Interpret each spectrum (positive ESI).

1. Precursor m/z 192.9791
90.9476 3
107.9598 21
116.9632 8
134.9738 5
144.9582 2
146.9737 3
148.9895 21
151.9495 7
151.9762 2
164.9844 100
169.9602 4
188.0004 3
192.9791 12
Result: Likely inorganic or metal-containing ion. RT = 32 s

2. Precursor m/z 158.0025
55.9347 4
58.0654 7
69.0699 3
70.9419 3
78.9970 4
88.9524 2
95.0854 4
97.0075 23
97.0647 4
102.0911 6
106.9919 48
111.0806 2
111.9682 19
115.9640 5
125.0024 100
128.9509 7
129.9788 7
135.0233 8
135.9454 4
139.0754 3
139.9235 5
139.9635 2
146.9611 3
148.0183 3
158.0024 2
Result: Unknown. RT = 35 s

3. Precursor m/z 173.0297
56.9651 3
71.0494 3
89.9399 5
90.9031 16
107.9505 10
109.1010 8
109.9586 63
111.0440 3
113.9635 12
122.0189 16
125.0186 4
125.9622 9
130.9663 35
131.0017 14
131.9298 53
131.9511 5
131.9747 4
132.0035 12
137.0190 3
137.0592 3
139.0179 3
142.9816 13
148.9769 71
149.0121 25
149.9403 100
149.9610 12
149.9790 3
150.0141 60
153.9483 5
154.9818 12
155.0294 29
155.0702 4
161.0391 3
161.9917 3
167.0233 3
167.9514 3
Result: Likely inorganic or metal-containing ion. RT = 36 s

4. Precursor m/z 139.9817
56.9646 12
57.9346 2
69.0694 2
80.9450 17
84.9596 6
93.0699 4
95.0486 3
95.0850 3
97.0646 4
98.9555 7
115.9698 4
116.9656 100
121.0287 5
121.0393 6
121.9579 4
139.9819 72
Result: Likely inorganic or metal-containing ion. RT = 38 s

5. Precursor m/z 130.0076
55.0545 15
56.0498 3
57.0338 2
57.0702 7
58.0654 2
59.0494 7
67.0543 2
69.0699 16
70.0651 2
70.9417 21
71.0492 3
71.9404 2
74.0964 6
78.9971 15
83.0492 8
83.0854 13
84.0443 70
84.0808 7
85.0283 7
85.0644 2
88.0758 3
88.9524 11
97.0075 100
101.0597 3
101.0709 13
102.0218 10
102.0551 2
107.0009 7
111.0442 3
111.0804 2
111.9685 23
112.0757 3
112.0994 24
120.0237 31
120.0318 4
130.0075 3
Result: By mass alone: 85.0283 C4H5O2+. RT = 38 s

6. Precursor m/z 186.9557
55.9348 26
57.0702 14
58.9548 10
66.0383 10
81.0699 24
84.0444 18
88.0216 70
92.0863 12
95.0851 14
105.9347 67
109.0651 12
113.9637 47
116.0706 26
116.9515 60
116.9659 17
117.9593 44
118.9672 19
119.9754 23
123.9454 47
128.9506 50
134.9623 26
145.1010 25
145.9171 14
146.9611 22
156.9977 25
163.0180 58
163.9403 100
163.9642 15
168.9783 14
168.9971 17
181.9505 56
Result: Likely inorganic or metal-containing ion. RT = 40 s

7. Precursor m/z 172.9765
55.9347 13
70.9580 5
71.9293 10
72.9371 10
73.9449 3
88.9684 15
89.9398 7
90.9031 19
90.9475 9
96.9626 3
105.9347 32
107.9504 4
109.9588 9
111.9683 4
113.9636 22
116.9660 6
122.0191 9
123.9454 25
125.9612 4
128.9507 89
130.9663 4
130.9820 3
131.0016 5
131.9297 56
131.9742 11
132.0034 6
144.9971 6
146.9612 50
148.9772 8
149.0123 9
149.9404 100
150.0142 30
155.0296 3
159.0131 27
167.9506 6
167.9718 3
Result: Likely inorganic or metal-containing ion. RT = 41 s

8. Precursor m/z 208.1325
58.0654 10 C3H8N+
60.0810 7 C3H10N+
84.9597 36
102.9700 6
121.0648 2
125.9863 13
135.0231 7
143.9966 11
149.0121 7
149.0596 81 C9H9O2+ (loss of C3H9N)
153.0339 4
173.0388 5
184.9692 29
208.1330 100 C12H18NO2+ (precursor)
Result: Tentative composition C12H18NO2+. The call may need more than this one scan. RT = 42 s

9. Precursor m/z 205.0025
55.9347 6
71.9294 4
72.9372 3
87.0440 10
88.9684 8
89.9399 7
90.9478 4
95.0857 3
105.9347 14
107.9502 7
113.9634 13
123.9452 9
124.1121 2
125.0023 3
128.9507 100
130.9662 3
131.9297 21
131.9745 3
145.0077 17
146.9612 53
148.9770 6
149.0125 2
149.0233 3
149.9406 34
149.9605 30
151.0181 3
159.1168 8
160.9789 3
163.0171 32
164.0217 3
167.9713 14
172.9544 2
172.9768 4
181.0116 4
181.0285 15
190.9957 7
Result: Likely inorganic or metal-containing ion. RT = 42 s

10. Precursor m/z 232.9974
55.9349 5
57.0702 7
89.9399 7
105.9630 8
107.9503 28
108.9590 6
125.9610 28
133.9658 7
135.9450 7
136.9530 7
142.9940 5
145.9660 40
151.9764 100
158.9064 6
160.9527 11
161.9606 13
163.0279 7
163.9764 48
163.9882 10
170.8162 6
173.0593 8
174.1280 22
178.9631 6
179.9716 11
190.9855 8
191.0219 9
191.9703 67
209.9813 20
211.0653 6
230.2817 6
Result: Likely inorganic or metal-containing ion. RT = 43 s

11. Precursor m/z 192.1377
58.0654 12 C3H8N+
105.0697 5 C8H9+ (loss of C4H9NO)
105.9628 3
107.9597 12
113.9634 1
128.0191 7
133.0647 44 C9H9O+ (loss of C3H9N)
133.9657 1
148.9892 2
149.9527 1
151.9496 5
151.9765 2
160.9528 1
161.0294 1
164.9843 8
169.9600 3
192.1380 100 C12H18NO+ (precursor)
Result: The ion is C12H18NO+. A better scan would help confirm this. RT = 43 s.
Possible structures for C12H18NO [M]+ (probability): (4-acetylphenyl)methyl-trimethylazanium, CC(=O)c1ccc(C[N+](C)(C)C)cc1 (0.17) | something else (0.83)

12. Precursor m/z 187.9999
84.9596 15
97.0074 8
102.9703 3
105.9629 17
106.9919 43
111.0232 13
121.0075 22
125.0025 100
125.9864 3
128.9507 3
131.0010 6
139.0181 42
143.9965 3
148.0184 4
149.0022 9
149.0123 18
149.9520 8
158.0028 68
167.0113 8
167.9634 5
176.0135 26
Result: Likely inorganic or metal-containing ion. A better scan would help confirm this. RT = 43 s

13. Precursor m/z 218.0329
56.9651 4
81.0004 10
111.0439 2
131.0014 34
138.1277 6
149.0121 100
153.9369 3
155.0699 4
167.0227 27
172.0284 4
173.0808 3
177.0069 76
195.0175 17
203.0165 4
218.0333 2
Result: Likely metal adduct ion. RT = 45 s

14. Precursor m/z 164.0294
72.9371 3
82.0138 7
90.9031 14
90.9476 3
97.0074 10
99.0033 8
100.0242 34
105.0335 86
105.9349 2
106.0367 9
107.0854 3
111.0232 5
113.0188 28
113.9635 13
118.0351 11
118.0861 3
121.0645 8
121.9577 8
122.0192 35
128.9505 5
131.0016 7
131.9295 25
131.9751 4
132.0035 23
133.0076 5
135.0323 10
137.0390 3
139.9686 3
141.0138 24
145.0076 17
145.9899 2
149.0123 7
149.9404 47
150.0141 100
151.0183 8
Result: Mass differences fit CH4O to 132.0035, C2H2O to 122.0192. RT = 45 s

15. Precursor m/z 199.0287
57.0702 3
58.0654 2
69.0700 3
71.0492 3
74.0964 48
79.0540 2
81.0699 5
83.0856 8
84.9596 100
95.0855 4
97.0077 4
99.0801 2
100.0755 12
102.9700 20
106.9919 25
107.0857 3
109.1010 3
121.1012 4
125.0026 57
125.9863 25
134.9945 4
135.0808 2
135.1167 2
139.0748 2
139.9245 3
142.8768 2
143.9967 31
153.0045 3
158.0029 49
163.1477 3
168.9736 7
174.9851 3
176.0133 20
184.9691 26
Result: Unassigned. RT = 45 s

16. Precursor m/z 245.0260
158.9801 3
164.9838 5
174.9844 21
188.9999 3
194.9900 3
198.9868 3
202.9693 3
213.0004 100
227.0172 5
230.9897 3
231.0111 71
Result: Mass differences fit CH4O to 213.0004. Formula candidates: C7H10NaO8+ 0.71; C13H9O3S+ 0.28. The first would be C7H10O8 as [M+Na]+. Under C7H10NaO8+: assigned ions: 231.0111 C6H8NaO8+, 213.0004 C6H6NaO7+, 174.9844 C3H4NaO7+. RT = 46 s

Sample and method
MS platform: Q Exactive
Method: LC-MS/MS, Q Exactive, DDA
Run type: blank
Dataset: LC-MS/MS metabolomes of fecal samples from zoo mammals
